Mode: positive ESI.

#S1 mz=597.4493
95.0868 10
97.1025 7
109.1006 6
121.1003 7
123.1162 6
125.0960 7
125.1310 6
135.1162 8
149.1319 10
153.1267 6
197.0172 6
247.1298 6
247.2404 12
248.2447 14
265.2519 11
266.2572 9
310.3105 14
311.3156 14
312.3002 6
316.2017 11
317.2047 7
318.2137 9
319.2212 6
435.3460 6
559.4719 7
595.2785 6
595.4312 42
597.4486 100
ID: Best ion formula, uncertain: C36H62NaO5+. This ion alone may not settle the call. Observed at 465 s.

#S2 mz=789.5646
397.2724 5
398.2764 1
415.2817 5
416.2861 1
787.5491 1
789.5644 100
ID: Likely CC(CCC(=O)O)C1CCC2C3C(O)CC4CC(OC(=O)CCC(C)C5CCC6C7CCC8CC(O)CCC8(C)C7CC(O)C56C)CCC4(C)C3CCC12C or a close isomer (C48H78O7, [M+Na]+). Class: Steroids and steroid derivatives. Estimated probability 0.84. Observed at 460 s.
Ranked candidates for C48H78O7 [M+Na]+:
- 0.18 CC(CCC(=O)O)C1CCC2C3C(O)CC4CC(OC(=O)CCC(C)C5CCC6C7CCC8CC(O)CCC8(C)C7CC(O)C56C)CCC4(C)C3CCC12C
- 0.10 CC(CCC(=O)OC1CCC2(C)C(CCC3C2CC(O)C2(C)C(C(C)CCC(=O)O)CCC32)C1)C1CCC2C3CCC4CC(O)CCC4(C)C3CC(O)C12C
- 0.07 CC(CCC(=O)OC1CCC2(C)C(C1)CC(O)C1C2CCC2(C)C(C(C)CCC(=O)O)CCC12)C1CCC2C3C(O)CC4CC(O)CCC4(C)C3CCC12C
- 0.04 CC(CCC(=O)OC1CC2CC(O)CCC2(C)C2CCC3(C)C(C(C)CCC(=O)O)CCC3C12)C1CCC2C3C(O)CC4CC(O)CCC4(C)C3CCC12C
- 0.03 CC(CCC(=O)OC1CCC2(C)C(CCC3C2CC(O)C2(C)C(C(C)CCC(=O)O)CCC32)C1)C1CCC2C3C(O)CC4CC(O)CCC4(C)C3CCC12C
- 0.58 other

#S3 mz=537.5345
281.2960 20 = C18H37N2+
282.2798 100 = C18H36NO+
283.2825 26
284.2883 2
299.3057 23 = C18H39N2O+
300.3098 6
310.3133 4
537.5372 3 = precursor
ID: [M+H]+ of C34H68N2O2; a weak lead is N-[2-(hexadecanoylamino)ethyl]hexadecanamide, CCCCCCCCCCCCCCCC(=O)NCCNC(=O)CCCCCCCCCCCCCCC or something close to it. Class: Fatty Acyls. Estimated probability 0.68. Observed at 477 s.
Ranked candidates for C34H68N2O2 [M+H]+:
- 0.68 N-[2-(hexadecanoylamino)ethyl]hexadecanamide, CCCCCCCCCCCCCCCC(=O)NCCNC(=O)CCCCCCCCCCCCCCC
- 0.32 other

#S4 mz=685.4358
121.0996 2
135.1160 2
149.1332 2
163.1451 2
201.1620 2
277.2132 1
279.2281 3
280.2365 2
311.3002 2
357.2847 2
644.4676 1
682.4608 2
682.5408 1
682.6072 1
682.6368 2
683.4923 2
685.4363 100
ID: Composition C42H63NaO4P+; not identified further. This ion alone may not settle the call. Observed at 456 s.

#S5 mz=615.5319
133.0986 1
136.1204 1
161.1353 1
189.1670 1
264.2317 1
305.2436 2 = C18H34NaO2+
306.2513 1
333.2780 10
334.2791 3
335.2265 2
335.2805 1
337.2336 2 = C18H34NaO4+
339.2502 1 = C18H36NaO4+
540.0034 1
594.4588 1
613.3496 1
613.4158 2
613.4846 1
615.5314 100 = precursor
ID: Best ion formula, uncertain: C38H72NaO4+. Observed at 475 s.

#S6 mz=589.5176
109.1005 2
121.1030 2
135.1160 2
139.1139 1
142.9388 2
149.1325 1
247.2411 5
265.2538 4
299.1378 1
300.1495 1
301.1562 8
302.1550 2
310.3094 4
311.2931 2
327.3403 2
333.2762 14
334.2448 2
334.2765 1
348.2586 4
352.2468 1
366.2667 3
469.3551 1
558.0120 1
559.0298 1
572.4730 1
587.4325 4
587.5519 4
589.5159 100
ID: Composition C36H70NaO4+; not identified further. This ion alone may not settle the call. Observed at 461 s.

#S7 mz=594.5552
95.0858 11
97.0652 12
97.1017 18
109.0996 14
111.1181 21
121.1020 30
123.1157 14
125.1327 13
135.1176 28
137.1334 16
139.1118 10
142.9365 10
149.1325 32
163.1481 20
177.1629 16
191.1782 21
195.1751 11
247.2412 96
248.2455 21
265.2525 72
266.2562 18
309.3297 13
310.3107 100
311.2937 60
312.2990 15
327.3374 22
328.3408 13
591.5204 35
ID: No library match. Formula: undetermined. Low-mass fragments fit 163.1481 C12H19+, 149.1325 C11H17+, 137.1334 C10H17+, 135.1176 C10H15+, 125.1327 C9H17+, 121.1020 C9H13+, 97.1017 C7H13+, 97.0652 C6H9O+, 95.0858 C7H11+. Observed at 473 s.

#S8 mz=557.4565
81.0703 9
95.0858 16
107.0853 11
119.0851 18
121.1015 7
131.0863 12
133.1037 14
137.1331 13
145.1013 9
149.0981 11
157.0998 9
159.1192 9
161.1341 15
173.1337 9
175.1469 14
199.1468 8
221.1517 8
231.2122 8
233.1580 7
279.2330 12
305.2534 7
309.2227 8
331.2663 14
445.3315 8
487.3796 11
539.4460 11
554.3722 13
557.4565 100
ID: Best ion formula, uncertain: C36H61O4+. Observed at 470 s.

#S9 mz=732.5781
135.1167 4
145.1000 2
149.1369 3
158.0822 4
161.1312 3
184.0736 16 = C9H12O4+•
187.0343 3
189.1286 3
201.1642 3
211.1499 3
215.1791 6 = C16H23+
217.1977 3
226.1402 3
229.1634 4
229.1995 4
252.1601 4 = C14H22NO3+
264.1587 3
278.1788 3
283.2675 4
304.1934 3
321.2618 4 = C17H37O5+
339.2688 20 = C24H35O+
340.2724 6
414.3014 100 = C26H40NO3+
415.3055 25
416.3054 5
589.5215 3
730.5153 3
ID: Likely formula C44H77NO7 ([M+H]+, ion C44H78NO7+). Estimated probability 0.85. Observed at 480 s.
Ranked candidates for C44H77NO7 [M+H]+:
- 0.16 CCCCCCC(O)CCCCCCCCCCC(=O)OC1CCC2(C)C(CCC3C2CC(O)C2(C)C(C(C)CCC(=O)NCC(=O)O)CCC32)C1 (in silico)
- 0.84 other

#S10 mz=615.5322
81.0728 1
83.0849 1 = C6H11+
100.1137 1
225.0504 1
305.2515 2
306.2492 1
333.2786 11 = C22H37O2+
334.2832 2
335.2178 1 = C18H32NaO4+
336.2192 1
337.2362 3
370.2450 1
388.2588 1
478.0014 1
558.0151 1
594.4567 1
612.4600 1
613.4410 2
613.5746 1
615.5326 100 = precursor
ID: Best ion formula, uncertain: C38H72NaO4+. Observed at 477 s.

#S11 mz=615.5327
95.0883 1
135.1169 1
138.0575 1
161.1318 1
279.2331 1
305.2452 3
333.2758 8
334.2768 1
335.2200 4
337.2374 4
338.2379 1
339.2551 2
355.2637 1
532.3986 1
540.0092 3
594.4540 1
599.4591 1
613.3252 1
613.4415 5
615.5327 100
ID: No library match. Formula: undetermined. Low-mass fragments fit 161.1318 C12H17+, 135.1169 C10H15+. Observed at 457 s.

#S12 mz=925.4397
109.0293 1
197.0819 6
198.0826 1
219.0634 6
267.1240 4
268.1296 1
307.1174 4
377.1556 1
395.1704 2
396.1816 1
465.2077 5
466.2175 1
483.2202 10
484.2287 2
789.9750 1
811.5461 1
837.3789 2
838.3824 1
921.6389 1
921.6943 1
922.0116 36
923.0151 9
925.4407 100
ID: Best ion formula, uncertain: C44H70NaO19+. Observed at 462 s.

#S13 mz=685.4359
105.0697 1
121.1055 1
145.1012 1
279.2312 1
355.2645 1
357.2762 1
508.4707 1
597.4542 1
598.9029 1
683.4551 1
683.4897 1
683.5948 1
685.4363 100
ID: Composition C42H63NaO4P+; not identified further. This ion alone may not settle the call. Observed at 464 s.

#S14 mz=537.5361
281.2956 18 = C18H37N2+
282.2804 100 = C18H36NO+
283.2829 20
284.2891 3
299.3069 19 = C18H39N2O+
300.3101 4
537.5344 4 = precursor
ID: [M+H]+ of C34H68N2O2; a weak lead is N-[2-(hexadecanoylamino)ethyl]hexadecanamide, CCCCCCCCCCCCCCCC(=O)NCCNC(=O)CCCCCCCCCCCCCCC or something close to it. Estimated probability 0.68. Observed at 478 s.
Ranked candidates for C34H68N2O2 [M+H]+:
- 0.68 N-[2-(hexadecanoylamino)ethyl]hexadecanamide, CCCCCCCCCCCCCCCC(=O)NCCNC(=O)CCCCCCCCCCCCCCC
- 0.32 other

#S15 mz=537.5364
281.2959 14 = C18H37N2+
282.2800 100 = C18H36NO+
283.2837 20
284.2859 3
299.3052 18 = C18H39N2O+
300.3086 3
310.3123 2
537.5347 2 = precursor
ID: [M+H]+ of C34H68N2O2; a weak lead is N-[2-(hexadecanoylamino)ethyl]hexadecanamide, CCCCCCCCCCCCCCCC(=O)NCCNC(=O)CCCCCCCCCCCCCCC or something close to it. Class: Fatty Acyls. Estimated probability 0.68. Observed at 485 s.
Ranked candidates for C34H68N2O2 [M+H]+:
- 0.68 N-[2-(hexadecanoylamino)ethyl]hexadecanamide, CCCCCCCCCCCCCCCC(=O)NCCNC(=O)CCCCCCCCCCCCCCC
- 0.32 other
